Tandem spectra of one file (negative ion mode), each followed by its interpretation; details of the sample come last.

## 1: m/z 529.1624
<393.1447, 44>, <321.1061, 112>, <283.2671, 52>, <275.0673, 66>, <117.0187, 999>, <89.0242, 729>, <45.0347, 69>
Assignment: By mass alone: 45.0347 C2H5O-. Tentative formulas, best first: C26H29N2O8S-, score 0.12. Retention 58 s. CE 30.

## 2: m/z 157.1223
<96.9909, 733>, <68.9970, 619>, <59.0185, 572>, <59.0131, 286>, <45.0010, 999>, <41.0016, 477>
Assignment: Best ion formula, uncertain: C9H17O2-. Some main peaks are unassigned, so the spectrum may be mixed. Retention 58 s. CE 30.

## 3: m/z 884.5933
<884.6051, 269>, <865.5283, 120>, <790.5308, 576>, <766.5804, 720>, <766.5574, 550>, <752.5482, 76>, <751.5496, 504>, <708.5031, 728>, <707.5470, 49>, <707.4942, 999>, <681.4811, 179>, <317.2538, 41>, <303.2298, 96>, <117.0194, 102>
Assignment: Best ion formula, uncertain: C48H87NO11P-. Another ion of the same compound would help confirm this. Retention 59 s. CE 30.

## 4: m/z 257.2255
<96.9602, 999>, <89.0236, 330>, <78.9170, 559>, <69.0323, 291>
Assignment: Best ion formula, uncertain: C19H29-. May be an in-source fragment. Some main peaks are unassigned, so the spectrum may be mixed. The spectrum may be mixed. Retention 60 s. CE 30.

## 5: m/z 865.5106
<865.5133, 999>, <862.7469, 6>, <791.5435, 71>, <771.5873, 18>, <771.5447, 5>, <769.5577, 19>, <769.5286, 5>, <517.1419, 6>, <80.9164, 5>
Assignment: Best ion formula, uncertain: C42H79N2O12P2-. Another ion of the same compound would help confirm this. Retention 61 s. CE 30.

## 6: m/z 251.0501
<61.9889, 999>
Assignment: Best ion formula, uncertain: C7H11N2O8-. Retention 61 s. CE 30.

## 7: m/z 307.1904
<162.0497, 72>, <144.0408, 46>, <143.0345, 48> = C6H7O4-, <118.0226, 96>, <117.0187, 143> = C4H5O4-, <113.0227, 47> = C5H5O3-, <98.0354, 47>, <90.0272, 332>, <89.0246, 570> = C3H5O3-, <46.0384, 88>, <45.0347, 999> = C2H5O-, <44.0235, 43>, <43.0196, 167> = C2H3O-
Assignment: Best ion formula, uncertain: C18H27O4-. The spectrum may be mixed. Retention 61 s. CE 30.

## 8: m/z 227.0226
<227.0227, 808> = C6H11O7S- (precursor), <96.9597, 999> = HO4S-
Assignment: C6H11O7S-; most likely C6H12O7S as [M-H]-. No structure assigned. Retention 63 s. CE 30.

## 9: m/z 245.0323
<245.0319, 280> = C6H13O8S- (precursor), <227.0324, 63>, <165.0725, 54>, <96.9589, 999> = HO4S-, <89.0215, 149>, <79.9573, 47>, <71.0142, 195> = C3H3O2-, <59.0137, 206> = C2H3O2-
Assignment: Best ion formula, uncertain: C6H13O8S-. Retention 63 s. CE 30.

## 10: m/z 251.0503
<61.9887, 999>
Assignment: Best ion formula, uncertain: C7H11N2O8-. Retention 63 s. CE 30.

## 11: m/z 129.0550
<67.0213, 999>, <55.0195, 905> = C3H3O- (C3H6O2 lost), <43.0196, 800> = C2H3O- (C4H6O2 lost), <41.0043, 521> = C2HO- (C4H8O2 lost)
Assignment: Composition C6H9O3-; not identified further. Retention 63 s. CE 30.

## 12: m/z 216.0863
<126.0538, 59>, <99.0083, 210> = C4H3O3-, <84.0839, 145>, <83.0090, 288>, <82.0668, 930> = C5H8N-, <71.0163, 177>, <68.0496, 999> = C4H6N-, <66.0341, 428> = C4H4N-, <59.0142, 202> = C2H3O2-, <54.0330, 116> = C3H4N-, <45.0355, 71> = C2H5O-, <43.0187, 311> = C2H3O-, <42.0005, 256>, <41.0052, 67>
Assignment: C9H14NO5-; most likely C9H15NO5 as [M-H]-. No structure assigned. Likely class: Carboxylic acids and derivatives. Retention 63 s. CE 30.

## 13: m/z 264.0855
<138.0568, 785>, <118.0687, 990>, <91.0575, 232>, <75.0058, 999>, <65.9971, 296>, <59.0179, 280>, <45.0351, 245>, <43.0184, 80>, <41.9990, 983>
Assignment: Composition C13H14NO5-; not identified further. Some main peaks are unassigned, so the spectrum may be mixed. Retention 63 s. CE 30.

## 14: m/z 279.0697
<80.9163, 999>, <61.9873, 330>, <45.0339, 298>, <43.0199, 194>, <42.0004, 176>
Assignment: By mass alone: 45.0339 C2H5O-, 43.0199 C2H3O-. Retention 63 s. CE 30.

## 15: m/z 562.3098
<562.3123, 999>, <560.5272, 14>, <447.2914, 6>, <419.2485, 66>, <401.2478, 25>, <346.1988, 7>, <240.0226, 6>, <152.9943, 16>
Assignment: Best ion formula, uncertain: C27H49NO9P-. This scan alone may not settle the call. Retention 64 s. CE 30.

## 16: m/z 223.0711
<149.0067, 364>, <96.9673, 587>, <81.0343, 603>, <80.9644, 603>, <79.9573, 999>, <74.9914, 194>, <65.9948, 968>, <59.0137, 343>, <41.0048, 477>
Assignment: By mass alone: 59.0137 C2H3O2-, 41.0048 C2HO-. Retention 64 s. CE 30.

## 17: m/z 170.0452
<124.0036, 430>, <98.0324, 765>, <96.0060, 284>, <80.9172, 999>, <71.0133, 407> = C3H3O2- (C4H5NO2 lost), <70.0375, 162>, <69.0364, 80> = C4H5O-, <55.0164, 72>, <52.0174, 836> = C3H2N-, <51.0239, 69> = C4H3-, <43.0193, 317> = C2H3O-, <42.0001, 876> = CNO-, <41.0079, 247>
Assignment: Best ion formula, uncertain: C7H8NO4-. Another ion of the same compound would help confirm this. Retention 65 s. CE 30.

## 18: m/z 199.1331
<116.9259, 225>, <100.0748, 520>, <97.0310, 410> = C5H5O2-, <96.9607, 512>, <80.9653, 374>, <79.9565, 93>, <59.0144, 999> = C2H3O2-, <43.0190, 853> = C2H3O-, <42.0006, 270>
Assignment: Best ion formula, uncertain: C11H19O3-. Retention 65 s. CE 30.

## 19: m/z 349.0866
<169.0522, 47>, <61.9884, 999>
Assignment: Tentative formulas, best first: C16H17N2O5S-, score 0.23. The spectrum may be mixed. Retention 66 s. CE 30.

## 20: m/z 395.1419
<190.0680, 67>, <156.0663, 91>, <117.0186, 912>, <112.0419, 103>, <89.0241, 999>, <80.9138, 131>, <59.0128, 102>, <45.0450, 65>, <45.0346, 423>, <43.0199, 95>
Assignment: By mass alone: 112.0419 C5H6NO2-, 89.0241 C3H5O3-, 59.0128 C2H3O2-, 45.0346 C2H5O-, 43.0199 C2H3O-. Tentative formulas, best first: C18H23N2O8-, score 0.09. Retention 66 s. CE 30.

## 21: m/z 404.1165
<166.0484, 113>, <148.0401, 40> = C8H6NO2-, <143.0344, 62> = C6H7O4-, <139.0614, 62> = C4H11O5-, <117.0186, 933> = C4H5O4-, <112.0400, 225> = C5H6NO2-, <89.0231, 999> = C3H5O3-, <65.9983, 50> = C3NO-, <45.0353, 538> = C2H5O-, <43.0200, 85> = C2H3O-
Assignment: Best ion formula, uncertain: C16H22NO11-. Retention 66 s. CE 30.

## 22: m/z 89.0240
<45.0359, 83> = C2H5O- (CO2 lost), <43.0203, 999> = C2H3O- (CH2O2 lost), <41.0048, 204> = C2HO- (CH4O2 lost)
Assignment: Composition C3H5O3-; not identified further. Likely class: Hydroxy acids and derivatives. Retention 66 s. CE 30.

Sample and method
Acquired on: ABI Sciex 6600 TripleTOF
Method: HILIC, negative mode
Run type: pooled QC
Run details: sample source: holobiont; chromatography: HILIC; ACQUITY UPLC BEH Amide (100 x 2.1mm,1.7um); material: Holobiont
Title: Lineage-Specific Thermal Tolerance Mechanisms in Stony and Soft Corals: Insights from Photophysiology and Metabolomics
